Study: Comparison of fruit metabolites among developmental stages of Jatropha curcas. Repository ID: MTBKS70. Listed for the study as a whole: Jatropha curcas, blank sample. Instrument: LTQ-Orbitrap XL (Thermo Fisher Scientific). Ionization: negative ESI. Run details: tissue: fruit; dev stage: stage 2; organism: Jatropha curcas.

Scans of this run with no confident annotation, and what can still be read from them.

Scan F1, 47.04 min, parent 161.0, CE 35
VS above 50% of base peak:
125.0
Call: Likely inorganic or metal-containing ion. Estimated probability 0.65.

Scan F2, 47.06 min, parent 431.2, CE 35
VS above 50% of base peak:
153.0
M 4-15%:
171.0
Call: Best ion formula, uncertain: C21H36O7P-. This scan alone may not settle the call.

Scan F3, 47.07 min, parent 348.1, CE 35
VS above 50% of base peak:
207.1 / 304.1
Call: Tentatively Ampicillin, CC1(C)SC2C(NC(=O)C(N)c3ccccc3)C(=O)N2C1C(=O)O or a related isomer (C16H19N3O4S, [M-H]-). This scan alone may not settle the call. Estimated probability 0.68.
Possible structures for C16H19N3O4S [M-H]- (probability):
Ampicillin, CC1(C)SC2C(NC(=O)C(N)c3ccccc3)C(=O)N2C1C(=O)O (0.68)
Penicillin T, CC1(C)SC2C(NC(=O)Cc3ccc(N)cc3)C(=O)N2C1C(=O)O (0.03)
something else (0.29)

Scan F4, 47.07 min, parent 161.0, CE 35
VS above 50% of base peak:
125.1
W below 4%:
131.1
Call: Best ion formula, uncertain: C6H3Cl2O-. This scan alone may not settle the call.

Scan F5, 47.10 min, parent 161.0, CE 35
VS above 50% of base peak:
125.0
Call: Best ion formula, uncertain: C6H3Cl2O-. This scan alone may not settle the call.

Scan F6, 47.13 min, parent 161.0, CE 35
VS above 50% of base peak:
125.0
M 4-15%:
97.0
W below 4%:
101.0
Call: Best ion formula, uncertain: C6H3Cl2O-. This scan alone may not settle the call.

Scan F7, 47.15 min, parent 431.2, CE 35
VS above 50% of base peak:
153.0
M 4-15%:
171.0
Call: Best ion formula, uncertain: C21H36O7P-. This scan alone may not settle the call.

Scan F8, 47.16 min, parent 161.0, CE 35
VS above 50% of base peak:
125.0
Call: Best ion formula, uncertain: C6H3Cl2O-. This scan alone may not settle the call.

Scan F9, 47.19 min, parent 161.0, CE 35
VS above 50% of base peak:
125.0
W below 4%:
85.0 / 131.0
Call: Best ion formula, uncertain: C6H3Cl2O-. This scan alone may not settle the call.

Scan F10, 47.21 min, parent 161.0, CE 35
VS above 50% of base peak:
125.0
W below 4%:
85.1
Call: Best ion formula, uncertain: C6H3Cl2O-. This scan alone may not settle the call.

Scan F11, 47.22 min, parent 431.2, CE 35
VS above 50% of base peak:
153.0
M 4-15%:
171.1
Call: Best ion formula, uncertain: C21H36O7P-. This scan alone may not settle the call.

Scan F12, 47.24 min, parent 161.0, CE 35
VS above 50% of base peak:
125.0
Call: Best ion formula, uncertain: C6H3Cl2O-. This scan alone may not settle the call.

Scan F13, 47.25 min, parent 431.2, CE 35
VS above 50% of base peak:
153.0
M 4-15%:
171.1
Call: Best ion formula, uncertain: C21H36O7P-. This scan alone may not settle the call.

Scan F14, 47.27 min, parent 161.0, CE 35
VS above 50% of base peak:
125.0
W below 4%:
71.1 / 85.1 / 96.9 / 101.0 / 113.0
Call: Best ion formula, uncertain: C6H3Cl2O-. This scan alone may not settle the call.

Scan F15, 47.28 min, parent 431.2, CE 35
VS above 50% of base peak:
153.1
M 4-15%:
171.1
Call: A weak lead: LPA 18:3, C21H37O7P, [M-H]-. This scan alone may not settle the call. Estimated probability 0.66.

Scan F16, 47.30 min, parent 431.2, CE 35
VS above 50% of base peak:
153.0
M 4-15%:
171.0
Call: Best ion formula, uncertain: C21H36O7P-. This scan alone may not settle the call.

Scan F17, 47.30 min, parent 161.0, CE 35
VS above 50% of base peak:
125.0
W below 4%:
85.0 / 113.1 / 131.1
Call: Likely inorganic or metal-containing ion. Estimated probability 0.65.

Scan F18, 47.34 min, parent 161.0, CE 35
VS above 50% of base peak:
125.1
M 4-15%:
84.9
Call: Best ion formula, uncertain: C6H3Cl2O-. This scan alone may not settle the call.

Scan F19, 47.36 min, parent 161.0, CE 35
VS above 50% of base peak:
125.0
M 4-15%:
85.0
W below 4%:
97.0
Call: Best ion formula, uncertain: C6H3Cl2O-. This scan alone may not settle the call.

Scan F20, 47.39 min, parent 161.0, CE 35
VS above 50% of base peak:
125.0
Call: Best ion formula, uncertain: C6H3Cl2O-. This scan alone may not settle the call.

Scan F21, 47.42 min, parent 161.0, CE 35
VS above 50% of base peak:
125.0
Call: Best ion formula, uncertain: C6H3Cl2O-. This scan alone may not settle the call.

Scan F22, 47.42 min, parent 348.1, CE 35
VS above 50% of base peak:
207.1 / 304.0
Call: Tentatively Ampicillin, CC1(C)SC2C(NC(=O)C(N)c3ccccc3)C(=O)N2C1C(=O)O or a related isomer (C16H19N3O4S, [M-H]-). This scan alone may not settle the call. Estimated probability 0.68.
Possible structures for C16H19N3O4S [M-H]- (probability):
Ampicillin, CC1(C)SC2C(NC(=O)C(N)c3ccccc3)C(=O)N2C1C(=O)O (0.68)
Penicillin T, CC1(C)SC2C(NC(=O)Cc3ccc(N)cc3)C(=O)N2C1C(=O)O (0.03)
something else (0.29)
